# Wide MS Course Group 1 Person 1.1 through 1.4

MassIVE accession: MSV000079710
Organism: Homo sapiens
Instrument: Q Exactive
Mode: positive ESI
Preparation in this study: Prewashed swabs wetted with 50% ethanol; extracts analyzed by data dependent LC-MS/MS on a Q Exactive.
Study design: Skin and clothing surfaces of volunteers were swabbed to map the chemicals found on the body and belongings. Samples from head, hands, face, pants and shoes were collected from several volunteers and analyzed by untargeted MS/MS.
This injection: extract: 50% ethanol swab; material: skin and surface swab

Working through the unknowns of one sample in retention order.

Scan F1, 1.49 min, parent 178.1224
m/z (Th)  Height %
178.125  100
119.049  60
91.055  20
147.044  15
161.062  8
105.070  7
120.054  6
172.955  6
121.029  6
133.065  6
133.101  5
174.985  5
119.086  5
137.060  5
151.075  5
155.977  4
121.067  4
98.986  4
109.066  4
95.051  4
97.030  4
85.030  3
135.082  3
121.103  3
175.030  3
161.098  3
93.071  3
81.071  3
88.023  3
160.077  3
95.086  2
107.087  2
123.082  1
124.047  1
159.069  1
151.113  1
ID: Mass differences fit C3H9N to 119.049. Fragments with one fitting formula: 133.101 C10H13+, 119.086 C9H11+, 105.070 C8H9+, 91.055 C7H7+. Commonly read as 91.055 (benzyl or tropylium), though other structures fit. Candidate ion formulas, none certain: C11H16NO+ (40% of fragment height).

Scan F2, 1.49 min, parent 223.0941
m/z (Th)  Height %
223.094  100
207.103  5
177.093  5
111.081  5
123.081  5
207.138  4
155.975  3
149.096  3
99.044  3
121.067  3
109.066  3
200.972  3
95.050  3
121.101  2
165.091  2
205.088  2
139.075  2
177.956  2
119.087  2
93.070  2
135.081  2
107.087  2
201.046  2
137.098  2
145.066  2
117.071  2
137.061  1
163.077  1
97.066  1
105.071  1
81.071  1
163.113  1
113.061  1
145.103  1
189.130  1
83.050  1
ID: Ion formula C10H16NaO4+; adduct and structure open. This scan alone may not settle the call.

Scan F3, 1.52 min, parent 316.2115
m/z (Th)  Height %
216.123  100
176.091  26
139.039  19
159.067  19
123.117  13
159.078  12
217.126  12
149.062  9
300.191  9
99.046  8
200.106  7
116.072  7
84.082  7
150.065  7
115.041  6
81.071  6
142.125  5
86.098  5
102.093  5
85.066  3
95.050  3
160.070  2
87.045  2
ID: Fragments with one fitting formula: 123.117 C9H15+. Candidate ion formulas, none certain: C16H30NO5+ (34% of fragment height).

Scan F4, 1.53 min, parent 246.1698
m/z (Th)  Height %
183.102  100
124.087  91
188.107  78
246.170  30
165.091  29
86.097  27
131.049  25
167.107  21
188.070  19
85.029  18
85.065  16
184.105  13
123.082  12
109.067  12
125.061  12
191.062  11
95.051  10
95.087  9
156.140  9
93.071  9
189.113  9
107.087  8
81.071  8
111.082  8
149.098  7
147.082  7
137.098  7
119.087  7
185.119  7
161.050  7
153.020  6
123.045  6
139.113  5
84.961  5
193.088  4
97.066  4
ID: Ion formula C12H24NO4+; adduct and structure open. This scan alone may not settle the call.

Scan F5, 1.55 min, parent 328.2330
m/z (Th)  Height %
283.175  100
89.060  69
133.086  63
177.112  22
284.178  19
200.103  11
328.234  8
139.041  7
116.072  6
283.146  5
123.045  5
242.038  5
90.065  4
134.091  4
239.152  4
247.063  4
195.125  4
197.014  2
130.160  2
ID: Tentatively CCOCCOCCOCCOCCOCCOCCO (C14H30O7, [M+NH4]+). Class: Organooxygen compounds. (p = 0.60).
Possible structures for C14H30O7 [M+NH4]+ (probability): CCOCCOCCOCCOCCOCCOCCO 0.60 | none of these 0.40
Peak formulas, by exact mass: 89.060 = C4H9O2+ | 133.086 = C6H13O3+ loss of C8H21NO4 | 177.112 = C8H17O4+ loss of C6H17NO3 | 283.175 = C12H27O7+ loss of C2H7N | 328.234 = C14H34NO7+ precursor

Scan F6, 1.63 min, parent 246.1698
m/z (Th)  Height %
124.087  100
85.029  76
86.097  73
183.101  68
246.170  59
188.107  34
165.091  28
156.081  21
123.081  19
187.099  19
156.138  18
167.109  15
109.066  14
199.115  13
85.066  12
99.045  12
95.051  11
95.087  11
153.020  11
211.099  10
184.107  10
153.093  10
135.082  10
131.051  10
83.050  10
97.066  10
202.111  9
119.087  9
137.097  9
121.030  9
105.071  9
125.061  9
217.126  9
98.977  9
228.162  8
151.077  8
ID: Ion formula C12H24NO4+; adduct and structure open.

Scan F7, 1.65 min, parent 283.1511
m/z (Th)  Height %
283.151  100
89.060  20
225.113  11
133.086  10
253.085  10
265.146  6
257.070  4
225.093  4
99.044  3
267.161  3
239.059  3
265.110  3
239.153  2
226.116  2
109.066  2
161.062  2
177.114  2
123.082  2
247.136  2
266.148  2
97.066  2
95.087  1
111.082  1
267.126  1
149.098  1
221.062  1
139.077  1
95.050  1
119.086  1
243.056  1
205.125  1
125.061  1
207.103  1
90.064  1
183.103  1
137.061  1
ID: Ion formula probably C13H24NaO5+.

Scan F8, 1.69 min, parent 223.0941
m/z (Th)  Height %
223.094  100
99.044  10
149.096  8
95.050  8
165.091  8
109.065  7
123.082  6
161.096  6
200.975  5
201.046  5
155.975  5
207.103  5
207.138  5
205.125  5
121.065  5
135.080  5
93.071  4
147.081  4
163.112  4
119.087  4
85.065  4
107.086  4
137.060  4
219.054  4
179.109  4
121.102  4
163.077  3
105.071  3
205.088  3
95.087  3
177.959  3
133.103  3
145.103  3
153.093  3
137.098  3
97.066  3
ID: Ion formula C10H16NaO4+; adduct and structure open. This scan alone may not settle the call.
